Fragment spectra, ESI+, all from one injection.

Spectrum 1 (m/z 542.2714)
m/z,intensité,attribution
60.0448,0.072,C2H6NO+
70.0655,1.000,C4H8N+
72.0811,0.538,C4H10N+
84.0446,0.261,C4H6NO+
84.0810,0.472,C5H10N+
86.0967,0.734,C5H12N+
101.0708,0.099,C4H9N2O+
102.0552,0.055,C4H8NO2+
110.0711,0.202,C5H8N3+
120.0811,0.204,C8H10N+
129.1024,0.338,C6H13N2O+
130.0503,0.097,C5H8NO3+
136.0758,0.056,C8H10NO+
155.0819,0.057,C7H11N2O2+
159.0931,0.061,
169.0975,0.055,C8H13N2O2+
201.1232,0.094,C9H17N2O3+
265.1558,0.053,C14H21N2O3+
277.8803,0.054,
279.1692,0.060,
295.1675,0.065,
395.4171,0.054,
Interpretation: Ion C25H40N3O10+, likely [M+H]+ of C25H39N3O10; structure open. Confidence 0.83. Elutes at 2.7 min.
Possible structures for C25H39N3O10 [M+H]+ (probability): 17% CCC(C)C(NC(=O)C(NCC(=O)C(O)C(O)C(O)CO)C(C)O)C(=O)NC(Cc1ccccc1)C(=O)O (in silico) | 83% not listed

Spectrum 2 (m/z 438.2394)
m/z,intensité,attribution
56.0499,0.053,C3H6N+
70.0655,0.964,C4H8N+
72.0813,1.000,C4H10N+
84.0447,0.282,C4H6NO+
84.0811,0.396,C5H10N+
86.0967,0.762,C5H12N+
87.0555,0.060,C3H7N2O+
88.0391,0.063,C3H6NO2+
102.0551,0.199,C4H8NO2+
110.0713,0.494,C5H8N3+
119.0499,0.051,C8H7O+
120.0811,0.403,C8H10N+
129.1021,0.416,C6H13N2O+
147.0443,0.978,C9H7O2+
185.1654,0.078,C10H21N2O+
204.1026,0.980,C12H14NO2+
218.1180,0.052,C13H16NO2+
221.1284,0.090,C12H17N2O2+
274.1920,0.067,C16H24N3O+
275.1767,0.397,C16H23N2O2+
292.2021,0.894,C16H26N3O2+
438.2408,0.302,C25H32N3O4+ (precursor)
Interpretation: [M+H]+ of C25H31N3O4; best candidate, uncertain: Dicoumaroyl Spermidine, O=C(C=Cc1ccc(O)cc1)NCCCCNCCCNC(=O)C=Cc1ccc(O)cc1. Confidence 0.66. Elutes at 2.7 min.
Possible structures for C25H31N3O4 [M+H]+ (probability): 66% Dicoumaroyl Spermidine, O=C(C=Cc1ccc(O)cc1)NCCCCNCCCNC(=O)C=Cc1ccc(O)cc1 | 5% O=C1CC(c2ccc(O)cc2)NCCCN(C(=O)C=Cc2ccc(O)cc2)CCCCN1 | 3% NCCCNCCCCN(C(=O)C=Cc1ccc(O)cc1)C(=O)C=Cc1ccc(O)cc1 | 26% not listed

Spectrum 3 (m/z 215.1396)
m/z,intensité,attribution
56.0499,0.126,C3H6N+
58.0658,0.035,
69.0704,0.038,
70.0656,0.365,C4H8N+
72.0812,0.149,C4H10N+
74.0603,0.521,C3H8NO+
74.0969,0.051,C4H12N+
84.0447,0.112,C4H6NO+
84.9598,0.234,
86.0966,1.000,C5H12N+
87.1001,0.117,
98.9755,0.036,
101.0711,0.460,C4H9N2O+
116.9858,0.053,
134.9966,0.120,
141.0005,0.059,
142.1230,0.299,C8H16NO+ (C2H3NO2 lost)
143.1182,0.131,C7H15N2O+ (C3H4O2 lost)
158.9283,0.040,
176.9386,0.189,
187.1444,0.678,C9H19N2O2+ (CO lost)
204.9338,0.053,
Interpretation: Ion C10H19N2O3+, likely [M+H]+ of C10H18N2O3; structure open. Confidence 0.75. Elutes at 2.8 min.
Possible structures (probability): 13% Thr-Ile, CCC(C)C(NC(=O)C(N)C(C)O)C(=O)O as [M+H-H2O]+ | 9% CC(C)CC1NC(=O)C(C(C)O)NC1=O as [M+H]+ | 7% 3-butan-2-yl-6-(1-hydroxyethyl)piperazine-2,5-dione, CCC(C)C1NC(=O)C(C(C)O)NC1=O as [M+H]+ (in silico) | 71% not listed

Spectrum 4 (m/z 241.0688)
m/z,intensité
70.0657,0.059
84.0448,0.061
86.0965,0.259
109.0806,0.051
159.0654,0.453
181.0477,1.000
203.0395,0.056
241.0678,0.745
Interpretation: Neutral losses: C2H4O2 to 181.0477. Fragments with one fitting formula: 159.0654 C7H11O4+, 84.0448 C4H6NO+, 70.0657 C4H8N+. Formula: undetermined. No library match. Elutes at 2.7 min.

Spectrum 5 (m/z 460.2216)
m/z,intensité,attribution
56.0501,0.035,C3H6N+
56.9193,0.021,
70.0655,0.666,C4H8N+
72.0812,0.299,C4H10N+
74.0605,0.112,C3H8NO+
84.0447,0.058,C4H6NO+
84.0810,0.307,C5H10N+
86.0966,0.537,C5H12N+
102.0552,0.062,C4H8NO2+
110.0714,0.172,C5H8N3+
116.0701,0.046,C5H10NO2+
120.0811,0.180,C8H10N+
129.1027,0.299,C6H13N2O+
164.8830,0.032,
169.0261,0.063,C9H6NaO2+
201.1245,0.038,
222.0651,0.027,
223.1266,0.026,
314.1317,0.034,
314.1849,0.070,C16H25N3NaO2+
460.2208,1.000,C25H31N3NaO4+ (precursor)
Interpretation: Ion C25H31N3NaO4+, likely [M+Na]+ of C25H31N3O4; structure open. Confidence 0.76. Elutes at 2.7 min.
Possible structures for C25H31N3O4 [M+Na]+ (probability): 14% Dicoumaroyl Spermidine, O=C(C=Cc1ccc(O)cc1)NCCCCNCCCNC(=O)C=Cc1ccc(O)cc1 | 13% O=C1CC(c2ccc(O)cc2)NCCCN(C(=O)C=Cc2ccc(O)cc2)CCCCN1 | 8% Lunarine, O=C1CCC23C=CC(=O)NCCCCNCCCNC(=O)C=Cc4ccc(c2c4)OC3C1 | 65% not listed

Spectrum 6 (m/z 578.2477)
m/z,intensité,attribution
70.0655,1.000,C4H8N+
71.0688,0.030,
72.0812,0.102,C4H10N+
74.0605,0.034,
84.0448,0.140,C4H6NO+
84.0808,0.125,C5H10N+
86.0966,0.217,C5H12N+
102.0549,0.038,
110.0717,0.045,C5H8N3+
116.0712,0.032,
120.0809,0.098,C8H10N+
129.1029,0.144,C6H13N2O+
155.0814,0.034,
173.0922,0.092,C7H13N2O3+
185.0927,0.096,C8H13N2O3+
201.0873,0.048,C8H13N2O4+
263.1391,0.598,C14H19N2O3+
378.1685,0.079,C15H28N3O6S+
Interpretation: Tentative composition C23H40N5O10S+. This spectrum alone may not be enough to confirm it. Confidence 0.71. Elutes at 2.6 min.

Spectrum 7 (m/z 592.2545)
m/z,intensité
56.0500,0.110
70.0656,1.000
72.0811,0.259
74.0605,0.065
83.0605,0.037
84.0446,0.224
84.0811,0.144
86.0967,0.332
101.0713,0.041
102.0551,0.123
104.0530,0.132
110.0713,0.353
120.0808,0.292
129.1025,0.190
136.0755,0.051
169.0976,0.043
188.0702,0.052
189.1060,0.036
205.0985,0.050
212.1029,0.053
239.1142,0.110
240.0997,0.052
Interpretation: Fragments with one fitting formula: 136.0755 C8H10NO+, 129.1025 C6H13N2O+, 120.0808 C8H10N+, 110.0713 C5H8N3+, 102.0551 C4H8NO2+, 86.0967 C5H12N+, 84.0811 C5H10N+, 84.0446 C4H6NO+, 74.0605 C3H8NO+, 72.0811 C4H10N+, 70.0656 C4H8N+, 56.0500 C3H6N+. Possible markers: 120.0808 (phenylalanine immonium), 110.0713 (histidine immonium), 86.0967 (leucine or isoleucine immonium). Formula: undetermined. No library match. Elutes at 2.8 min.

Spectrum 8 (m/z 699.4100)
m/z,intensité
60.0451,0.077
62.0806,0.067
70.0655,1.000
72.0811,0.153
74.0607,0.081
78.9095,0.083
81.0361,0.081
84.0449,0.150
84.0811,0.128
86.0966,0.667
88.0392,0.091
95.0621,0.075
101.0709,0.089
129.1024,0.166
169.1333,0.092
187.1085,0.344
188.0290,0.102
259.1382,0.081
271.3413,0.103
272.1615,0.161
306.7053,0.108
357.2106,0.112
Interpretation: Fragments with one fitting formula: 129.1024 C6H13N2O+, 101.0709 C4H9N2O+, 88.0392 C3H6NO2+, 86.0966 C5H12N+, 84.0811 C5H10N+, 84.0449 C4H6NO+, 74.0607 C3H8NO+, 72.0811 C4H10N+, 70.0655 C4H8N+, 60.0451 C2H6NO+. Possible markers: 86.0966 (leucine or isoleucine immonium), 84.0449 (glutamate or glutamine fragment), 70.0655 (proline immonium). Formula: undetermined. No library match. Elutes at 2.7 min.

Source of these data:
Source: Mus musculus
MS platform: Q Exactive
Preparation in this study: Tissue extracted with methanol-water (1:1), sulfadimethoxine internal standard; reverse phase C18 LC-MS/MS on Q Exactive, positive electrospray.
Material: stomach
Method: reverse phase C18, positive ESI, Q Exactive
Extract: methanol-water (1:1)
Study: ABX 3D Mouse Plates 1-16
